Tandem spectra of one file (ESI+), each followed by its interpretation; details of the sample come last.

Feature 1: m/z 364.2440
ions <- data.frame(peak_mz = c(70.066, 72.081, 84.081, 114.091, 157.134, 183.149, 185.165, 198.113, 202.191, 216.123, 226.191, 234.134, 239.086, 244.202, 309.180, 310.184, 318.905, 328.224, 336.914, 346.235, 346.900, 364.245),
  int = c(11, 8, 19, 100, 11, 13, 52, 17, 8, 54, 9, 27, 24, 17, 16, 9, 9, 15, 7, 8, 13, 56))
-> Tentative formulas, best first: C16H34N3O6+ (score 0.85, explains 79%). The first would be C16H33N3O6 as [M+H]+. Assuming C16H34N3O6+: main product ions: 346.235 C16H32N3O5+, 328.224 C16H30N3O4+, 244.202 C12H26N3O2+, 234.134 C10H20NO5+, 226.191 C12H24N3O+, 216.123 C10H18NO4+, 202.191 C10H24N3O+, 198.113 C10H16NO3+, 185.165 C10H21N2O+, 183.149 C10H19N2O+, 157.134 C8H17N2O+, 114.091 C6H12NO+, 84.081 C5H10N+, 72.081 C4H10N+, 70.066 C4H8N+. Precursor loses 2 H2O to 328.224. It comes off at 42 s.

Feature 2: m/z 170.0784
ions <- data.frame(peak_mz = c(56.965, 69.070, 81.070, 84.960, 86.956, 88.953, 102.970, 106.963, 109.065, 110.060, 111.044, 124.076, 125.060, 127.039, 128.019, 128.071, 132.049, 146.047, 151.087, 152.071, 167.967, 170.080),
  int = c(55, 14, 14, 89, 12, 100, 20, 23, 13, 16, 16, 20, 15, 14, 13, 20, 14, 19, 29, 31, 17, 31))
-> Best ion formula, uncertain: C6H13NNaO3+. Another ion of the same compound would help confirm this. Some main peaks are unassigned, so the spectrum may be mixed. It comes off at 54 s.

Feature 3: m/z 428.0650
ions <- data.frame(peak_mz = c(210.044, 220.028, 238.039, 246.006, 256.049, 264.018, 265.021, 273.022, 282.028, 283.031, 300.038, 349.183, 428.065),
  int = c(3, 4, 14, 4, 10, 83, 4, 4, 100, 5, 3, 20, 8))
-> Tentative formulas, best first: C17H18NO10S+ (score 0.64, explains 84%). Assuming C17H18NO10S+: fragments: 282.028 C8H12NO8S+, 273.022 C14H9O4S+, 264.018 C8H10NO7S+, 246.006 C8H8NO6S+, 238.039 C7H12NO6S+, 220.028 C7H10NO5S+. It comes off at 90 s.

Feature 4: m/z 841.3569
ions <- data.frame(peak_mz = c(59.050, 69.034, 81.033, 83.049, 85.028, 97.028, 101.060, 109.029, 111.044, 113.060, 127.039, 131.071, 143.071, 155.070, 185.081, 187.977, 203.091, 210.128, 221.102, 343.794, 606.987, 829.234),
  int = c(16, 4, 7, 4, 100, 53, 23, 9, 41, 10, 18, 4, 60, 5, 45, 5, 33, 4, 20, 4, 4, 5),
  label = c("C3H7O+", "C4H5O+", "C5H5O+", "C5H7O+", "C4H5O2+", "C5H5O2+", "C5H9O2+", "C6H5O2+", "C6H7O2+", "C6H9O2+", "C6H7O3+", "C6H11O3+", "C7H11O3+", "C8H11O3+", NA, NA, "C9H15O5+", "C15H16N+", "C9H17O6+", NA, NA, NA))
-> Best ion formula, uncertain: C38H54N6NaO14+. Another ion of the same compound would help confirm this. Estimated probability 0.66. It comes off at 90 s.

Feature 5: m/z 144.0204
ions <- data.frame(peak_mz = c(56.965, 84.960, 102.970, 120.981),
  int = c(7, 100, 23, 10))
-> Reads as inorganic or metal-containing ion. Estimated probability 0.80. It comes off at 94 s.

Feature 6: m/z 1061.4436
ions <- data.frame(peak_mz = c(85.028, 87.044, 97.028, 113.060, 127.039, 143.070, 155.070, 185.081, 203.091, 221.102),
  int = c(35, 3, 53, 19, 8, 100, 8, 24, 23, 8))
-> Small ions: 155.070 C8H11O3+, 143.070 C7H11O3+, 127.039 C6H7O3+, 113.060 C6H9O2+, 97.028 C5H5O2+, 85.028 C4H5O2+. It comes off at 65 s.

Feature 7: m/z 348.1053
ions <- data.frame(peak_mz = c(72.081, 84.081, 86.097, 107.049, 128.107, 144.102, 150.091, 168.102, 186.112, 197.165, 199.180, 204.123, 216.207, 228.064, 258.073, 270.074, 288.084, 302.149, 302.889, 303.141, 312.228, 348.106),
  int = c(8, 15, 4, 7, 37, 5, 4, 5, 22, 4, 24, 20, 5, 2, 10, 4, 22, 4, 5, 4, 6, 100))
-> Precursor loses C2H4O2 to 288.084. Small ions: 150.091 C9H12NO+, 144.102 C7H14NO2+, 128.107 C7H14NO+, 107.049 C7H7O+, 86.097 C5H12N+, 84.081 C5H10N+, 72.081 C4H10N+. Often a marker: 84.081 (lysine or pipecolate immonium); isomers are possible. It comes off at 82 s.

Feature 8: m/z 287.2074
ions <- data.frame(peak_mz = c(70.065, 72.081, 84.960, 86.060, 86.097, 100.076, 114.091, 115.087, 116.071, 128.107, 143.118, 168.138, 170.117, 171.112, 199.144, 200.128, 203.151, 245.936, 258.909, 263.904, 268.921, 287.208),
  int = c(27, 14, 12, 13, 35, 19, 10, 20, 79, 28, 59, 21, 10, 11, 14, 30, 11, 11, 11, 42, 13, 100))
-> Small ions: 170.117 C9H16NO2+, 168.138 C10H18NO+, 143.118 C7H15N2O+, 128.107 C7H14NO+, 116.071 C5H10NO2+, 115.087 C5H11N2O+, 114.091 C6H12NO+, 100.076 C5H10NO+, 86.097 C5H12N+, 86.060 C4H8NO+, 72.081 C4H10N+, 70.065 C4H8N+. Often a marker: 86.097 (leucine or isoleucine immonium), 70.065 (proline immonium); isomers are possible. It comes off at 111 s.

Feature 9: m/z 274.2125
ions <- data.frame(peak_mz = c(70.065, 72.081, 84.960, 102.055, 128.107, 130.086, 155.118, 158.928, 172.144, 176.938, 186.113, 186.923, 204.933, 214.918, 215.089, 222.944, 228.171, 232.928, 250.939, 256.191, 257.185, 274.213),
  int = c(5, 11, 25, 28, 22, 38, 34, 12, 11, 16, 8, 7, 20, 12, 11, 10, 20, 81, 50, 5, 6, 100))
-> Best ion formula, uncertain: C13H28N3O3+. The call may need more than this one scan. It comes off at 67 s.

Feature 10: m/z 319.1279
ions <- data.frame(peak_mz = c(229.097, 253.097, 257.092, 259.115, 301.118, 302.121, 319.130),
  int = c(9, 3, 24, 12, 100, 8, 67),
  label = c("C13H13N2O2+", NA, "C14H13N2O3+", NA, "C16H17N2O4+", NA, "C16H19N2O5+ (precursor)"))
-> Best ion formula, uncertain: C16H19N2O5+. Estimated probability 0.81. It comes off at 41 s.
Possible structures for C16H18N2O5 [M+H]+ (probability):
0.09 OCc1cc2c([nH]c3ccccc32)c(C(O)C(O)C(O)CO)n1
0.05 1-(1H-perimidin-2-yl)pentane-1,2,3,4,5-pentol, OCC(O)C(O)C(O)C(O)C1=Nc2cccc3cccc(c23)N1
0.86 other

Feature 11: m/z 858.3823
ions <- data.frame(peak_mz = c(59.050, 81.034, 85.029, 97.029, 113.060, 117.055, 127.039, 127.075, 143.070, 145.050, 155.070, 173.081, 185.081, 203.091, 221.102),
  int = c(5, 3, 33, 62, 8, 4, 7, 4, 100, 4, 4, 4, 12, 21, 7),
  label = c("C3H7O+", NA, "C4H5O2+", "C5H5O2+", "C6H9O2+", "C5H9O3+", "C6H7O3+", NA, "C7H11O3+", NA, "C8H11O3+", NA, "C9H13O4+", "C9H15O5+", "C9H17O6+"))
-> Best ion formula, uncertain: C33H64NO24+. Estimated probability 0.58. It comes off at 36 s.

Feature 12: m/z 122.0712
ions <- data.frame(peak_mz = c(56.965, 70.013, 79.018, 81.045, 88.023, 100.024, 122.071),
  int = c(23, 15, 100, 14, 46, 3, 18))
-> Best ion formula, uncertain: C6H8N3+. The call may need more than this one scan. Some main peaks are unassigned, so the spectrum may be mixed. It comes off at 38 s.

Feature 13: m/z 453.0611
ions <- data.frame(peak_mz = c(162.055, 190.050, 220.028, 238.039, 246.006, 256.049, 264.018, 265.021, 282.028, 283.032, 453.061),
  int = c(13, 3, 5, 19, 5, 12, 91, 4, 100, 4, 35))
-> Tentative formulas, best first: C18H17N2O10S+ (score 0.20, explains 100%). It comes off at 91 s.

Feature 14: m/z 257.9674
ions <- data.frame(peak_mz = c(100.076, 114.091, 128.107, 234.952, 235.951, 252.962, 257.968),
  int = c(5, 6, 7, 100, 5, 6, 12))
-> Not annotated. It comes off at 40 s.

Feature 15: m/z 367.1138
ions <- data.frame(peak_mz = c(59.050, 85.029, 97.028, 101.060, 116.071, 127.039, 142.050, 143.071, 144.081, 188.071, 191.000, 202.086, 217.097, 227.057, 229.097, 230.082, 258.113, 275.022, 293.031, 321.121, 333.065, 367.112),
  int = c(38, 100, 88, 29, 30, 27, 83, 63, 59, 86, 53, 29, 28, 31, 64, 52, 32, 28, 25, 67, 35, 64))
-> Tentative formulas, best first: C16H19N2O8+ (score 0.61, explains 87%); C17H23N2O3S2+ (score 0.23, explains 87%). The first would be C16H18N2O8 as [M+H]+. Assuming C16H19N2O8+: fragments: 258.113 C15H16NO3+, 230.082 C13H12NO3+, 229.097 C13H13N2O2+, 217.097 C12H13N2O2+, 202.086 C12H12NO2+, 188.071 C11H10NO2+, 144.081 C10H10N+, 143.071 C7H11O3+, 142.050 C6H8NO3+, 127.039 C6H7O3+, 116.071 C5H10NO2+, 101.060 C5H9O2+, 97.028 C5H5O2+, 85.029 C4H5O2+, 59.050 C3H7O+. It comes off at 57 s.

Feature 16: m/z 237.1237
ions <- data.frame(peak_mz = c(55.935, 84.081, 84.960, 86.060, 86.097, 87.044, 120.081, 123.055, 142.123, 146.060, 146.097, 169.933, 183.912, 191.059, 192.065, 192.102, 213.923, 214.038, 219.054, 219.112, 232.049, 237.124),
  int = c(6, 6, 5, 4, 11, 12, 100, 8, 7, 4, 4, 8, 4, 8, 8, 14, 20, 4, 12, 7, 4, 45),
  label = c(NA, "C5H10N+", NA, "C4H8NO+", "C5H12N+", "C4H7O2+", "C8H10N+", "C6H7N2O+", NA, NA, "C10H12N+", NA, NA, NA, "C10H10NO3+", "C11H14NO2+", NA, NA, NA, "C12H15N2O2+", NA, "C12H17N2O3+ (precursor)"))
-> Ion C12H17N2O3+, likely [M+H]+ of C12H16N2O3; structure open. Estimated probability 0.79. It comes off at 37 s.

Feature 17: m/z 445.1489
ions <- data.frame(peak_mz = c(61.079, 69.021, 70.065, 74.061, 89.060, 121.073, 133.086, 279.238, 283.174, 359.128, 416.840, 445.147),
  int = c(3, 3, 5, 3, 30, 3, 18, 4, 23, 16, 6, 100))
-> Small ions: 89.060 C4H9O2+, 74.061 C3H8NO+, 70.065 C4H8N+. Often a marker: 89.060 (polyethylene glycol unit), 70.065 (proline immonium); isomers are possible. It comes off at 80 s.

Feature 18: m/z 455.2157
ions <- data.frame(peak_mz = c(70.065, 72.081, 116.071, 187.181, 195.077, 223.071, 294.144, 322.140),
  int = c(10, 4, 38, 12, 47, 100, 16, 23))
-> Small ions: 116.071 C5H10NO2+, 70.065 C4H8N+. It comes off at 64 s.

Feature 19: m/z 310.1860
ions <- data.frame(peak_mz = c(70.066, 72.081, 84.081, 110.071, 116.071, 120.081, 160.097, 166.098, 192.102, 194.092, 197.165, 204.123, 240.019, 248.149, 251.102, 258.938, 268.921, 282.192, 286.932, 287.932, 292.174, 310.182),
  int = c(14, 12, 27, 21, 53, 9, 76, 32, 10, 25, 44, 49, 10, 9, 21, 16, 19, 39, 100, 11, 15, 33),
  label = c("C4H8N+", "C4H10N+", "C5H10N+", NA, "C5H10NO2+", "C8H10N+", "C7H14NO3+", "C10H14O2+•", "C11H14NO2+", NA, NA, "C9H18NO4+", NA, "C11H22NO5+", NA, NA, NA, "C12H28NO6+", NA, NA, NA, "C13H28NO7+ (precursor)"))
-> Best ion formula, uncertain: C13H28NO7+. This scan alone may not settle the call. Estimated probability 0.81. It comes off at 71 s.

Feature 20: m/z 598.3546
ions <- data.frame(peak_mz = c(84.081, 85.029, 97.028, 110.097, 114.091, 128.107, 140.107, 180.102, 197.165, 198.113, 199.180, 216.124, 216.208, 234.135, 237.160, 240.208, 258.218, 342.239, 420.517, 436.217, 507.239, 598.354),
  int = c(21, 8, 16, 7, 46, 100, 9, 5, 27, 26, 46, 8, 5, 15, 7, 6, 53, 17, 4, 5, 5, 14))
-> Small ions: 140.107 C8H14NO+, 128.107 C7H14NO+, 114.091 C6H12NO+, 110.097 C7H12N+, 97.028 C5H5O2+, 85.029 C4H5O2+, 84.081 C5H10N+. Often a marker: 84.081 (lysine or pipecolate immonium); isomers are possible. It comes off at 80 s.

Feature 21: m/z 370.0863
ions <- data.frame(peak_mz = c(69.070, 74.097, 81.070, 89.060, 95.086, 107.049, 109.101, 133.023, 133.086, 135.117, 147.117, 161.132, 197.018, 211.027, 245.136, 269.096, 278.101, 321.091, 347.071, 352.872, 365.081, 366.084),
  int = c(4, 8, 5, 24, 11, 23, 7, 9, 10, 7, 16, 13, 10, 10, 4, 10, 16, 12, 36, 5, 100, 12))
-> Small ions: 161.132 C12H17+, 147.117 C11H15+, 135.117 C10H15+, 109.101 C8H13+, 107.049 C7H7O+, 95.086 C7H11+, 89.060 C4H9O2+, 74.097 C4H12N+. Often a marker: 89.060 (polyethylene glycol unit); isomers are possible. It comes off at 87 s.

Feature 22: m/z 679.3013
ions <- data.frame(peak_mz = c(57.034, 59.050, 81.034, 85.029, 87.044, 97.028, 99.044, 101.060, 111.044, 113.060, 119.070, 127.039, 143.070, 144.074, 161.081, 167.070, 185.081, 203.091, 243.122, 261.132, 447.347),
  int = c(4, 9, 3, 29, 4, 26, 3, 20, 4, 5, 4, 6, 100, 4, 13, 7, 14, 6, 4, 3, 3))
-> Tentative formulas, best first: C27H51O19+ (score 0.78, explains 94%). The first would be C27H50O19 as [M+H]+. Assuming C27H51O19+: peaks explained: 203.091 C9H15O5+, 185.081 C9H13O4+, 167.070 C9H11O3+, 161.081 C7H13O4+, 143.070 C7H11O3+, 127.039 C6H7O3+, 113.060 C6H9O2+, 101.060 C5H9O2+, 97.028 C5H5O2+, 87.044 C4H7O2+, 85.029 C4H5O2+, 59.050 C3H7O+, 57.034 C3H5O+. It comes off at 107 s.

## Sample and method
Organism: Homo sapiens
Instrument: Q Exactive
Study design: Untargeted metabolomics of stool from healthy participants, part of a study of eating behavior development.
Run details: clinical group: healthy; extract: ethanol-water (9:1); method: C18 RP-UHPLC, Q Exactive, positive mode; material: stool
Study: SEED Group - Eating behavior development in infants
